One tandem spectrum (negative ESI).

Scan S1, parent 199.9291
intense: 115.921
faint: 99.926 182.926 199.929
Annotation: Likely inorganic or metal-containing ion. Confidence 0.80.
